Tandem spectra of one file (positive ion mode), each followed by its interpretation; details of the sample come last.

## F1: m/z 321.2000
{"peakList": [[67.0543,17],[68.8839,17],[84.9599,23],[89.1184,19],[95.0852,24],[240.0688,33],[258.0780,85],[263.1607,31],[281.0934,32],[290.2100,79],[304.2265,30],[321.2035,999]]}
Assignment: Small ions: 95.0852 C7H11+, 67.0543 C5H7+. No formula scored well. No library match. Observed at 282 s.

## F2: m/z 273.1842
{"peakList": [[50.9720,17],[57.0703,33,"C4H9+"],[81.0701,30,"C6H9+"],[83.0857,25],[85.1012,22],[95.0857,29,"C7H11+"],[155.9751,84],[161.1330,27],[185.0981,20],[255.0890,23],[255.1742,724,"C18H23O+ (loss of H2O)"],[255.2027,34],[255.2123,31],[256.1777,44],[273.1850,999,"C18H25O2+ precursor"]]}
Assignment: C18H25O2+; most likely C18H24O2 as [M+H]+. No structure assigned. (p = 0.84). Observed at 404 s.

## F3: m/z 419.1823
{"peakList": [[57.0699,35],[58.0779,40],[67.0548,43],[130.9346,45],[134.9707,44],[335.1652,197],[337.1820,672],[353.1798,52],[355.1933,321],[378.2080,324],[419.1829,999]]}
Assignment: Small ions: 67.0548 C5H7+, 57.0699 C4H9+. No formula scored well. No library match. Observed at 410 s.

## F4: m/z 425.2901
{"peakList": [[51.0166,56],[57.0704,80,"C4H9+"],[67.0547,73,"C5H7+"],[69.0337,276,"C4H5O+"],[69.0703,109,"C5H9+"],[71.0857,117,"C5H11+"],[81.0701,315,"C6H9+"],[85.0286,999,"C4H5O2+"],[89.0597,66],[89.8636,59],[95.0853,355,"C7H11+"],[107.0850,100,"C8H11+"],[109.1009,123,"C8H13+"],[111.0442,60,"C6H7O2+"],[119.0846,69,"C9H11+"],[121.1003,71,"C9H13+"],[135.1167,245,"C10H15+"],[147.1161,105,"C11H15+"],[148.8480,73],[149.0961,62,"C10H13O+"],[149.1318,86,"C11H17+"],[265.8479,80],[279.2321,277,"C18H31O2+"],[293.9649,63],[361.2213,79],[375.9912,75],[425.2850,109,"C24H41O6+ precursor"]]}
Assignment: Best ion formula, uncertain: C24H41O6+. (p = 0.56). Observed at 413 s.

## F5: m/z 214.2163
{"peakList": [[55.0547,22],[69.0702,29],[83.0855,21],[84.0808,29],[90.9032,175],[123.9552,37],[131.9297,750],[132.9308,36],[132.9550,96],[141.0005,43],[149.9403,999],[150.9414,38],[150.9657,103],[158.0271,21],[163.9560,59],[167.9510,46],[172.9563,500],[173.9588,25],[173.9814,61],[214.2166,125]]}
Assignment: Reads as inorganic or metal-containing ion. (p = 0.80). Observed at 447 s.

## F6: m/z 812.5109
{"peakList": [[59.0496,103,"C3H7O+"],[86.0964,21],[161.0597,167,"C10H9O2+"],[177.0910,49,"C11H13O2+"],[184.0735,175,"C9H12O4+•"],[217.1225,999,"C14H17O2+"],[218.1259,22],[261.1485,164,"C16H21O3+"],[325.2163,842,"C22H29O2+"],[326.2199,57],[367.2271,29]]}
Assignment: [M+NH4]+ of C50H66O8, probably CC(C)(C)c1cc(C(C)(CC(=O)OCCOC(=O)CC(C)(c2ccc(O)c(C(C)(C)C)c2)c2ccc(O)c(C(C)(C)C)c2)c2ccc(O)c(C(C)(C)C)c2)ccc1O. Likely class: Benzene and substituted derivatives. (p = 0.71). Observed at 481 s.
Ranked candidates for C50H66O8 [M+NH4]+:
71% CC(C)(C)c1cc(C(C)(CC(=O)OCCOC(=O)CC(C)(c2ccc(O)c(C(C)(C)C)c2)c2ccc(O)c(C(C)(C)C)c2)c2ccc(O)c(C(C)(C)C)c2)ccc1O
29% something else

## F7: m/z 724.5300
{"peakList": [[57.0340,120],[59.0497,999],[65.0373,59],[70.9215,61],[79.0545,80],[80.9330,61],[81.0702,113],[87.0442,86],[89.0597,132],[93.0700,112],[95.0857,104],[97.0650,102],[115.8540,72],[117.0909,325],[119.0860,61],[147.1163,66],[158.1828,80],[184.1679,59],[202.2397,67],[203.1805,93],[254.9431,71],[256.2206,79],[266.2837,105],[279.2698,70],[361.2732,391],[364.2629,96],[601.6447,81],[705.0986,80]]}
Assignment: Small ions: 147.1163 C11H15+, 119.0860 C9H11+, 117.0909 C6H13O2+, 97.0650 C6H9O+, 95.0857 C7H11+, 93.0700 C7H9+, 89.0597 C4H9O2+, 87.0442 C4H7O2+, 81.0702 C6H9+, 79.0545 C6H7+, 59.0497 C3H7O+, 57.0340 C3H5O+. No formula scored well. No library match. Observed at 490 s.

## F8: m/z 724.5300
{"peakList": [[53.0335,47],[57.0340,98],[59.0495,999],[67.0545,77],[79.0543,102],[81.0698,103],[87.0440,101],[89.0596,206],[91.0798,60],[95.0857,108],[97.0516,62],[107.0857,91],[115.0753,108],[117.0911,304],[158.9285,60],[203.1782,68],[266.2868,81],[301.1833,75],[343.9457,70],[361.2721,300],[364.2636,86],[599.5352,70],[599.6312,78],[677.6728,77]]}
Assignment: Small ions: 117.0911 C6H13O2+, 115.0753 C6H11O2+, 107.0857 C8H11+, 95.0857 C7H11+, 89.0596 C4H9O2+, 87.0440 C4H7O2+, 81.0698 C6H9+, 79.0543 C6H7+, 67.0545 C5H7+, 59.0495 C3H7O+, 57.0340 C3H5O+. No formula scored well. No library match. Observed at 520 s.

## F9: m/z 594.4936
{"peakList": [[55.0547,147,"C4H7+"],[57.0337,30],[57.0703,154,"C4H9+"],[59.0496,183,"C3H7O+"],[67.0546,122,"C5H7+"],[69.0702,191,"C5H9+"],[71.0859,120,"C5H11+"],[73.0649,48,"C4H9O+"],[81.0701,205,"C6H9+"],[83.0855,255,"C6H11+"],[85.1013,34],[87.0445,39],[89.0598,999],[95.0855,246,"C7H11+"],[97.1009,226,"C7H13+"],[109.1012,73,"C8H13+"],[111.1170,122,"C8H15+"],[117.0915,35],[123.1165,42,"C9H15+"],[125.0959,33],[125.1323,33],[133.0859,534],[177.1128,111],[309.3266,40],[345.8648,31],[435.3109,35]]}
Assignment: [M+NH4]+ of C32H64O8; a weak lead is CCCCCCCCC=CCCCCCCCCOCCOCCOCCOCCOCCOCCOCCO or something close to it. Likely class: Organooxygen compounds. (p = 0.60). Observed at 522 s.
Ranked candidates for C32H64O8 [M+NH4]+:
60% CCCCCCCCC=CCCCCCCCCOCCOCCOCCOCCOCCOCCOCCO
40% something else

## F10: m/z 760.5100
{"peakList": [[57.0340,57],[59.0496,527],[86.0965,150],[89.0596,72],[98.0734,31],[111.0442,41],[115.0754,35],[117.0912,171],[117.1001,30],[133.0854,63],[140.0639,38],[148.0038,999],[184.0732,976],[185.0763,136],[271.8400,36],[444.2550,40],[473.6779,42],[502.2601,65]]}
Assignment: Small ions: 117.0912 C6H13O2+, 89.0596 C4H9O2+, 86.0965 C5H12N+, 59.0496 C3H7O+, 57.0340 C3H5O+. No formula scored well. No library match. Observed at 535 s.

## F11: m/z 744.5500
{"peakList": [[57.0339,186,"C3H5O+"],[57.0704,62,"C4H9+"],[59.0496,999,"C3H7O+"],[63.9610,22],[67.0546,29],[69.0700,42,"C5H9+"],[81.0699,34],[87.0440,139,"C4H7O2+"],[89.0598,49,"C4H9O2+"],[95.0853,35],[99.0806,34],[101.0599,47,"C5H9O2+"],[115.0751,109,"C6H11O2+"],[117.0910,282,"C6H13O2+"],[133.0856,32],[175.1326,59,"C9H19O3+"],[289.7370,34],[314.0442,34],[317.8562,32],[479.0313,38],[550.6694,34],[603.5334,128],[612.8407,32],[718.5049,34]]}
Assignment: Best ion formula, uncertain: C37H78NO13+. (p = 0.51). Observed at 550 s.

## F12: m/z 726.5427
{"peakList": [[55.0548,35],[57.0339,194,"C3H5O+"],[57.0704,32],[59.0496,999,"C3H7O+"],[60.0530,40],[67.0546,74,"C5H7+"],[71.0859,38],[79.0542,30],[81.0700,135,"C6H9+"],[85.1015,50,"C6H13+"],[87.0441,141,"C4H7O2+"],[89.0597,172],[95.0855,176,"C7H11+"],[99.0808,37],[109.1012,46,"C8H13+"],[115.0754,136,"C6H11O2+"],[117.0907,225,"C6H13O2+"],[121.1004,34],[133.0859,132],[175.1323,57,"C9H19O3+"],[337.2740,290,"C21H37O3+"],[367.2665,36],[533.0583,34],[572.3425,36]]}
Assignment: Best ion formula, uncertain: C41H77NO7P+. (p = 0.56). Observed at 553 s.

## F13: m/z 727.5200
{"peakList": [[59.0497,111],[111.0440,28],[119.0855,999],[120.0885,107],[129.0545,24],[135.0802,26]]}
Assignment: Small ions: 119.0855 C9H11+, 59.0497 C3H7O+. No formula scored well. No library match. Observed at 590 s.

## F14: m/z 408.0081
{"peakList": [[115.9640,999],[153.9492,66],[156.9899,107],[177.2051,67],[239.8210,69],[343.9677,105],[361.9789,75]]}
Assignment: Reads as inorganic or metal-containing ion. (p = 0.80). Observed at 694 s.

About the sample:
Source: Mus musculus
MS platform: Q Exactive
Treatment: sleep deprivation
Strain: C57BL/6N
Extract: methanol-water (4:1)
Method: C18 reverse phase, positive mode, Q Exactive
Material: serum
Title: ONR Primary - plasma
Repository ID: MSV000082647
